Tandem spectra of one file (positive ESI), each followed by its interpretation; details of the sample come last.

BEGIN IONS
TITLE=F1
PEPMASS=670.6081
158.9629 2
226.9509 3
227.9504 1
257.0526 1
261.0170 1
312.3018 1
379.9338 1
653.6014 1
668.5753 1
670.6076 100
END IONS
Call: Composition C42H81NNaO3+; not identified further. This ion alone may not settle the call. Eluted at 11.5 min.

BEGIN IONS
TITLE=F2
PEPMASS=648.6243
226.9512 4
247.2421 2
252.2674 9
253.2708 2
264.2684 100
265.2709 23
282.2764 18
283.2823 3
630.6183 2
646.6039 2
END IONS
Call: A weak lead: Cer 42:2;O2, C42H81NO3, [M+H]+. Eluted at 11.5 min.
Annotated peaks: 264.2684: C18H34N+; 252.2674: C17H34N+

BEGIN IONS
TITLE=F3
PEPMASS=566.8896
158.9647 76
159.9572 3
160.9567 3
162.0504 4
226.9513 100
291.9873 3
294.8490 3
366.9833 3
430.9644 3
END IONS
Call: Probably not a sample metabolite as such: salt cluster ion, C8O8F12Na5+. Eluted at 11.5 min.

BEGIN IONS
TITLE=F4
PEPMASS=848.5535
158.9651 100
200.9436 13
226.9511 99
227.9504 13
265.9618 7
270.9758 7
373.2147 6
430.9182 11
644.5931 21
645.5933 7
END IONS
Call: Ion formula probably C46H84KNO8P+. This ion alone may not settle the call. Eluted at 11.6 min.

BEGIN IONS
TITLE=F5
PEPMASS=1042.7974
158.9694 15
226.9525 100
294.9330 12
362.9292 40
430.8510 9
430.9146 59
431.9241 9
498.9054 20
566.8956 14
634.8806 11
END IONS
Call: Probably not a sample metabolite as such: salt cluster ion, C15H13O28F3Na15+. Eluted at 11.6 min.

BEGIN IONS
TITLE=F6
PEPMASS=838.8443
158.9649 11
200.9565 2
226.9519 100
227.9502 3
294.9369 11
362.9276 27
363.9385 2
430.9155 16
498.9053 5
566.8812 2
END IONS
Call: Probably not a sample metabolite as such: salt cluster ion, C12H8O20F6Na11+. Eluted at 11.8 min.

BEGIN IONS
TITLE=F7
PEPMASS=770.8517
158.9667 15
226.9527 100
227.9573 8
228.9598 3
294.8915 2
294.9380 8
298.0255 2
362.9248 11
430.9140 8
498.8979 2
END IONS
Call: Probably not a sample metabolite as such: salt cluster ion, C11H7O18F6Na10+. A better scan would help confirm this. Eluted at 11.8 min.

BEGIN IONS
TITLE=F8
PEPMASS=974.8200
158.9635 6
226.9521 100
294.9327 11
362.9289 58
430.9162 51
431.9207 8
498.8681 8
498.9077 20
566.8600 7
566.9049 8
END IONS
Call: Probably not a sample metabolite as such: salt cluster ion, C14H14O28Na15+. Eluted at 11.9 min.

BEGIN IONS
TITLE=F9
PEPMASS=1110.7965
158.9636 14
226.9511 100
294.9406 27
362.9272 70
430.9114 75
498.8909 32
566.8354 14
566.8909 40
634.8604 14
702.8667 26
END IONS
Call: Probably not a sample metabolite as such: salt cluster ion, C16H12O28F6Na15+. Eluted at 12.0 min.

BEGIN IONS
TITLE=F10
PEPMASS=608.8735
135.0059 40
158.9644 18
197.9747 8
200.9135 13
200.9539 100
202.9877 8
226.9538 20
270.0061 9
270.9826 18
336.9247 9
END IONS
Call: Reads as inorganic or metal-containing ion. Eluted at 12.0 min.

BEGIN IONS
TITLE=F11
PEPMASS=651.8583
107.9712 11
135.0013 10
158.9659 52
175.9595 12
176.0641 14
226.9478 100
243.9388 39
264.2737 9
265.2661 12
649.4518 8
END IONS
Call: Reads as inorganic or metal-containing ion. A better scan would help confirm this. Eluted at 12.1 min.

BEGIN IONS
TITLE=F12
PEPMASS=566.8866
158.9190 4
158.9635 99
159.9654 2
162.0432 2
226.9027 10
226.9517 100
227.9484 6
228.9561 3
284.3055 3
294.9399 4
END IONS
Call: Reads as inorganic or metal-containing ion. Eluted at 12.1 min.

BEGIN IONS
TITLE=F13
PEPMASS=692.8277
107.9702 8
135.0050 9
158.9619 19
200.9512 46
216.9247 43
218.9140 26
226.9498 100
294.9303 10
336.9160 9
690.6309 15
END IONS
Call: Reads as inorganic or metal-containing ion. Eluted at 12.1 min.

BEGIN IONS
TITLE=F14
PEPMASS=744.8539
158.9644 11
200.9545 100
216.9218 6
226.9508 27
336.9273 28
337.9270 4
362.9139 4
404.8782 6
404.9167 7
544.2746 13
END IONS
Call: Probably not a sample metabolite as such: salt cluster ion, C8H13O22PNa11+. Eluted at 12.2 min.

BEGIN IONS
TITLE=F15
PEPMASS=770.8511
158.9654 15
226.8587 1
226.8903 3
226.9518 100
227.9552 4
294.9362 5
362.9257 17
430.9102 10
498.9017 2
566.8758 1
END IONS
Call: Probably not a sample metabolite as such: salt cluster ion, C11H7O18F6Na10+. A better scan would help confirm this. Eluted at 12.3 min.

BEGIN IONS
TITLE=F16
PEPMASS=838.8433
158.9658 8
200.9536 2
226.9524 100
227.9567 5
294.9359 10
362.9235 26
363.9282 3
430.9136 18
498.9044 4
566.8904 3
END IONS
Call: Probably not a sample metabolite as such: salt cluster ion, C12H8O20F6Na11+. Eluted at 12.3 min.

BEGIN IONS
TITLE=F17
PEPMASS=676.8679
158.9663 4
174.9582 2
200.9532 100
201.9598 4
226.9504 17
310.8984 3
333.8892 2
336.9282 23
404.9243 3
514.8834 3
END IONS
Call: Reads as inorganic or metal-containing ion. Eluted at 12.3 min.

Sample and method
Source given for the study: animalia
MS platform: maXis
Preparation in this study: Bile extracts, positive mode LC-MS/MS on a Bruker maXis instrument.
Method: positive mode LC-MS/MS, maXis
Material: bile
Dataset: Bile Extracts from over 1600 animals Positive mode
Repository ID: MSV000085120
